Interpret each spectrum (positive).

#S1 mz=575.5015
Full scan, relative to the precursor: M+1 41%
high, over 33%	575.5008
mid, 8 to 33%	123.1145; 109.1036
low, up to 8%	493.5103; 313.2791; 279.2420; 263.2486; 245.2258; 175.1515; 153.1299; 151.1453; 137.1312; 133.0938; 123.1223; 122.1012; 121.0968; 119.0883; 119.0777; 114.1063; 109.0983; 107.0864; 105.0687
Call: Ion formula probably C37H67O4+. RT = 5.1 min Energy setting: 20.

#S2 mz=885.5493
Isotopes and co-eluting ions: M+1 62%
high, over 33%	885.5471 [precursor]; 608.2554; 607.2517 [C35H35N4O6+]; 547.2350 [C33H31N4O4+]
mid, 8 to 33%	606.2468 [C35H34N4O6+•]; 579.2665; 548.2359
low, up to 8%	857.5594 [C54H73N4O5+ (CO lost)]; 609.2689 [C35H37N4O6+]; 580.2654 [C36H38NO6+]; 579.2369; 549.2529 [C33H33N4O4+]
Call: C55H73N4O6+; most likely C55H72N4O6 as [M+H]+. No structure assigned. Class: Tetrapyrroles and derivatives. (p = 0.89). RT = 5.1 min Energy setting: 20.
Chance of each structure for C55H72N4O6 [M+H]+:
- 0.30 C=CC1=C(C)C2=NC1=CC1=NC(=C(CC)C1=CO)C=c1[nH]c3c(c1C)C(=O)C(C(=O)OC)C=3C1=NC(=C2)C(C)C1CCC(=O)OCC=C(C)CCCC(C)CCCC(C)CCCC(C)C
- 0.07 C=CC1=C(C)C2=NC1=CC1=NC(=CC3=NC4=C(C5=NC(=C2)C(C)C5CCC(=O)OCC=C(C)CCCC(C)CCCC(C)CCCC(C)C)C(O)(C(=O)OC)C(=O)C4=C3C)C(CC)=C1C
- 0.04 C=CC1=C2C=C3N=C(C=c4[nH]c5c(c4C)C(=O)C(C(=O)OC)C=5C4=NC(=CC(=N2)C1=CO)C(C)C4CCC(=O)OCC=C(C)CCCC(C)CCCC(C)CCCC(C)C)C(CC)=C3C
- 0.59 none of these

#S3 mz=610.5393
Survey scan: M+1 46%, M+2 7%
high, over 33%	576.5056; 575.5051 [C37H67O4+ (H2O + NH3 lost)]
mid, 8 to 33%	337.2775; 313.2750 [C19H37O3+]
low, up to 8%	577.5208; 338.2759; 109.1015 [C8H13+]; 105.0606
Call: C37H72NO5+; most likely C37H68O5 as [M+NH4]+. No structure assigned. Class: Glycerolipids. This scan alone may not settle the call. (p = 0.92). RT = 5.2 min Energy setting: 20.

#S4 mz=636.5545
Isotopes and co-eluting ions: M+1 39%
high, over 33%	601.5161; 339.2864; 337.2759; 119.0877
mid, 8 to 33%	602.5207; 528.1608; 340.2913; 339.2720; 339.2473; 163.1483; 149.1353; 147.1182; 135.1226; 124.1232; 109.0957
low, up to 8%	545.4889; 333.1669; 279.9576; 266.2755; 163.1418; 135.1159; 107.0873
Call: Composition C39H74NO5+; not identified further. This scan alone may not settle the call. RT = 5.2 min Energy setting: 20.

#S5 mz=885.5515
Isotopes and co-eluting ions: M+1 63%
high, over 33%	885.5500 [precursor]; 607.2549 [C35H35N4O6+]; 547.2323 [C33H31N4O4+]
mid, 8 to 33%	857.5502; 609.2708 [C35H37N4O6+]; 608.2542; 606.2464 [C35H34N4O6+•]; 579.2469 [C35H35N2O6+]; 548.2375
low, up to 8%	858.5601; 580.2554; 579.2735 [C37H39O6+]
Call: C55H73N4O6+; most likely C55H72N4O6 as [M+H]+. No structure assigned. Class: Tetrapyrroles and derivatives. (p = 0.88). RT = 5.2 min Energy setting: 20.
Chance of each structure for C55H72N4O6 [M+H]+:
- 0.30 C=CC1=C(C)C2=NC1=CC1=NC(=C(CC)C1=CO)C=c1[nH]c3c(c1C)C(=O)C(C(=O)OC)C=3C1=NC(=C2)C(C)C1CCC(=O)OCC=C(C)CCCC(C)CCCC(C)CCCC(C)C
- 0.07 C=CC1=C(C)C2=NC1=CC1=NC(=CC3=NC4=C(C5=NC(=C2)C(C)C5CCC(=O)OCC=C(C)CCCC(C)CCCC(C)CCCC(C)C)C(O)(C(=O)OC)C(=O)C4=C3C)C(CC)=C1C
- 0.04 C=CC1=C2C=C3N=C(C=c4[nH]c5c(c4C)C(=O)C(C(=O)OC)C=5C4=NC(=CC(=N2)C1=CO)C(C)C4CCC(=O)OCC=C(C)CCCC(C)CCCC(C)CCCC(C)C)C(CC)=C3C
- 0.59 none of these

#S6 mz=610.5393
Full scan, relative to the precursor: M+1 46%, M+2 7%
high, over 33%	576.5147 [C37H68O4+•]; 575.5035 [C37H67O4+ (H2O + NH3 lost)]
mid, 8 to 33%	577.5242; 575.4709; 337.2736 [C21H37O3+]; 313.2704; 263.2345
low, up to 8%	378.0062; 314.2678 [C18H36NO3+]; 313.2892 [C23H37+]; 311.2692; 163.1451; 110.1023
Call: C37H72NO5+; most likely C37H68O5 as [M+NH4]+. No structure assigned. (p = 0.99). RT = 5.2 min Energy setting: 20.

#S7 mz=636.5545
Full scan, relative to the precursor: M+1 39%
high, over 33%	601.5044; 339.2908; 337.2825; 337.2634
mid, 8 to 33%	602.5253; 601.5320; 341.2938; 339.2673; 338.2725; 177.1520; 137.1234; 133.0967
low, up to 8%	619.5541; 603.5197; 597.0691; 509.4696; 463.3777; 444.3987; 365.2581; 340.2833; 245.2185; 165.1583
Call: Composition C39H74NO5+; not identified further. RT = 5.2 min Energy setting: 20.

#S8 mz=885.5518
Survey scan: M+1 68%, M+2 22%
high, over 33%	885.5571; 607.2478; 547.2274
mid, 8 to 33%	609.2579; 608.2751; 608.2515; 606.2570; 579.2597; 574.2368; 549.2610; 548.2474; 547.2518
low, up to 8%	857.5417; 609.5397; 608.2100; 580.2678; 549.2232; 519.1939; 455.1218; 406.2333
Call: Ion formula probably C55H73N4O6+. RT = 5.2 min Energy setting: 20.

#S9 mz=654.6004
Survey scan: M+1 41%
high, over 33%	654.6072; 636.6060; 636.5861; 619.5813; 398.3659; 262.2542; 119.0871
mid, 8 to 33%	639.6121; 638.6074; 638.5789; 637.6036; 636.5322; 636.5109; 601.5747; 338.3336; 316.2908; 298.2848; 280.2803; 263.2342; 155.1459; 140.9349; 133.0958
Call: Composition C40H80NO5+; not identified further. This scan alone may not settle the call. RT = 5.2 min Energy setting: 20.

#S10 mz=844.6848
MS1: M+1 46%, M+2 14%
high, over 33%	683.6416; 682.6393; 665.6241 [C46H81O2+]; 664.6185 [C46H80O2+•]
mid, 8 to 33%	666.1352; 665.6506 [C46H83NO+•]; 646.5887; 385.3829 [C28H49+]; 280.2611; 262.2543 [C18H32N+]
low, up to 8%	684.6219; 683.5891; 667.6280; 666.6456; 666.6208 [C45H80NO2+]; 647.6245; 646.6194; 638.8318; 384.3774; 298.2723 [C18H36NO2+]; 263.2578; 263.2412
Call: Composition C48H94NO10+; not identified further. Class: Sphingolipids. (p = 0.98). RT = 5.3 min Energy setting: 20.

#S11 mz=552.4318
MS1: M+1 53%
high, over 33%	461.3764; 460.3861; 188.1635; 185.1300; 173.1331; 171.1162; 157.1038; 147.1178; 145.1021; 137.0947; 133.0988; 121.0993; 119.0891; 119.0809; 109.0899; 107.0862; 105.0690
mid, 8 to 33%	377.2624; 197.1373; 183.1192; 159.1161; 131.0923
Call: Low-mass fragments fit 173.1331 C13H17+, 147.1178 C11H15+, 145.1021 C11H13+, 119.0809 C4H11N2O2+, 107.0862 C8H11+. Formula: undetermined. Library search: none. RT = 5.3 min Energy setting: 20.

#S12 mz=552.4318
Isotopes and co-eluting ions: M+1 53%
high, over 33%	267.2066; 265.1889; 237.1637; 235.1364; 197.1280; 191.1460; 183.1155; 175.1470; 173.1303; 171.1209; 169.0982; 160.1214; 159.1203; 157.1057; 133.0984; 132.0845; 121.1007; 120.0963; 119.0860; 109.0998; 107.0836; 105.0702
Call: Low-mass fragments fit 121.1007 C9H13+, 119.0860 C9H11+, 105.0702 C8H9+. Formula: undetermined. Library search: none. RT = 5.3 min Energy setting: 20.

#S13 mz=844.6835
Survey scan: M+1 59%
high, over 33%	683.6331 [C46H83O3+]; 682.6462; 682.6177 [C45H80NO3+]; 664.6201 [C42H82NO4+]
mid, 8 to 33%	665.6277 [C46H81O2+]; 280.2607; 262.2574
low, up to 8%	826.7188; 684.6472 [C42H86NO5+]; 666.6376 [C42H84NO4+]; 665.6616 [C47H85O+]; 665.5843 [C45H77O3+]; 660.6157 [C39H82NO6+]; 659.5860 [C39H79O7+]; 647.6313 [C43H83O3+]; 646.7299; 646.6313 [C46H80N+]; 630.6141 [C42H80NO2+]; 384.3463 [C23H46NO3+]; 298.2736 [C18H36NO2+]; 263.2624; 263.2363 [C18H31O+]
Call: A weak lead: HexCer 42:1;O4, C48H93NO10, [M+H]+. This scan alone may not settle the call. (p = 0.55). RT = 5.3 min Energy setting: 20.

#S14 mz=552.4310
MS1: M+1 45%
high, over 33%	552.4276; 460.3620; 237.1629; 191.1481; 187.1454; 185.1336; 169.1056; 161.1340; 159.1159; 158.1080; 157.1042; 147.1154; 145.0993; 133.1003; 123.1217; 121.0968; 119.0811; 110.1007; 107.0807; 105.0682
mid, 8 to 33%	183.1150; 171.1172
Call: Low-mass fragments fit 171.1172 C13H15+, 121.0968 C4H13N2O2+, 119.0811 C4H11N2O2+, 107.0807 C3H11N2O2+. Formula: undetermined. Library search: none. RT = 5.3 min Energy setting: 20.

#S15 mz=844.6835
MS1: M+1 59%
high, over 33%	683.6370 [C46H83O3+]; 682.6310 [C42H84NO5+]; 665.6288; 664.6404 [C46H82NO+]; 664.6154 [C46H80O2+•]; 298.2805
mid, 8 to 33%	684.6241; 666.6130; 660.5911; 659.6125; 647.6026 [C45H77NO+•]; 646.5932 [C42H78O4+•]; 643.8011; 280.2675; 262.2488
low, up to 8%	664.4086; 468.4085; 263.2617; 233.2447; 175.1422; 135.1159 [C10H15+]
Call: A weak lead: HexCer 42:1;O4, C48H93NO10, [M+H]+. (p = 0.59). RT = 5.3 min Energy setting: 20.

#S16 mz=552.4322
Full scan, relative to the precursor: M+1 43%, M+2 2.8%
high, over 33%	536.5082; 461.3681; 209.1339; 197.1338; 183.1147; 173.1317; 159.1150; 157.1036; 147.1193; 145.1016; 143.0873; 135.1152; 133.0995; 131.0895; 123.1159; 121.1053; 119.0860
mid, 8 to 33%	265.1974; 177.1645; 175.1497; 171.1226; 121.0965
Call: Losses from the precursor: C3H9NO2 to 461.3681. Low-mass fragments fit 145.1016 C11H13+, 121.0965 C4H13N2O2+, 119.0860 C9H11+. Formula: undetermined. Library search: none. RT = 5.3 min Energy setting: 20.

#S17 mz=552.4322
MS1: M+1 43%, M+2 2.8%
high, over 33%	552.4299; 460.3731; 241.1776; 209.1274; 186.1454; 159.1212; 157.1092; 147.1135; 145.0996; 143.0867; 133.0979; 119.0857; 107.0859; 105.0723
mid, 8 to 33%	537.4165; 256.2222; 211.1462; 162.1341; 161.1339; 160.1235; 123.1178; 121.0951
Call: Low-mass fragments fit 143.0867 C11H11+, 123.1178 C9H15+, 119.0857 C9H11+, 107.0859 C8H11+. Formula: undetermined. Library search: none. RT = 5.4 min Energy setting: 20.

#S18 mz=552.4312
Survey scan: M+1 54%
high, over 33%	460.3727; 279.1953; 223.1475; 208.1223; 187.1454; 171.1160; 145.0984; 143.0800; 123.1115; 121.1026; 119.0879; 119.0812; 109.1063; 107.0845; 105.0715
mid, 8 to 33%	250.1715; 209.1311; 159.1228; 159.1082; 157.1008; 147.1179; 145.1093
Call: Low-mass fragments fit 157.1008 C12H13+, 147.1179 C11H15+, 119.0812 C4H11N2O2+. Formula: undetermined. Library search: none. RT = 5.4 min Energy setting: 20.

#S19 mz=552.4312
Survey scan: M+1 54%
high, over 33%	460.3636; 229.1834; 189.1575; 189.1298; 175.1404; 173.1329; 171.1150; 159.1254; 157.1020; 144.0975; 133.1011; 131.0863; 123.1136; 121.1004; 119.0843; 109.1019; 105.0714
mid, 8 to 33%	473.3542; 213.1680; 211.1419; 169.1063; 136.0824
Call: Low-mass fragments fit 173.1329 C13H17+, 157.1020 C12H13+, 133.1011 C10H13+, 131.0863 C10H11+, 109.1019 C8H13+. Formula: undetermined. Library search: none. RT = 5.4 min Energy setting: 20.

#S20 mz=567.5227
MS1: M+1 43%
high, over 33%	144.0806 [C10H10N+]
mid, 8 to 33%	567.5257 [precursor]; 161.1076 [C10H13N2+]; 145.0830
low, up to 8%	550.5093
Call: Tentatively n-octacosanoyl tryptamine, CCCCCCCCCCCCCCCCCCCCCCCCCCCC(=O)NCCc1c[nH]c2ccccc12 or a related isomer (C38H66N2O, [M+H]+). This scan alone may not settle the call. (p = 0.66). RT = 5.4 min Energy setting: 20.
Chance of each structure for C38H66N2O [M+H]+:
- 0.66 n-octacosanoyl tryptamine, CCCCCCCCCCCCCCCCCCCCCCCCCCCC(=O)NCCc1c[nH]c2ccccc12
- 0.34 none of these

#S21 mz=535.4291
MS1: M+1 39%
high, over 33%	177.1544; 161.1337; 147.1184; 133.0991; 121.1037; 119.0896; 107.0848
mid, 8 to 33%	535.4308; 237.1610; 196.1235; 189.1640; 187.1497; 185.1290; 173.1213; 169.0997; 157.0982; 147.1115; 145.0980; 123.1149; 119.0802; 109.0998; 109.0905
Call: Ion formula probably C40H55+. This scan alone may not settle the call. Much of the strong signal is not assigned to this ion. RT = 5.4 min Energy setting: 20.

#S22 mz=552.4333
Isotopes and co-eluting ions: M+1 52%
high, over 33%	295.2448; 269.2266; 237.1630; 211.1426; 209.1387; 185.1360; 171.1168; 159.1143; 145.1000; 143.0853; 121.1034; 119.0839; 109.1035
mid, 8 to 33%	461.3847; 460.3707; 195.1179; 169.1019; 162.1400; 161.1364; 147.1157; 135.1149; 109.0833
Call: Low-mass fragments fit 171.1168 C13H15+, 169.1019 C13H13+, 143.0853 C11H11+. Formula: undetermined. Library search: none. RT = 5.4 min Energy setting: 20.

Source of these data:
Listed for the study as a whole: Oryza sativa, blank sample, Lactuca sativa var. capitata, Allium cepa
Instrument: Waters Xevo G2 Q-Tof
Run details: growth med: soil (promix and vermiculite); tissue: leaf, stem; cultivar: Ooura futogobou
Project: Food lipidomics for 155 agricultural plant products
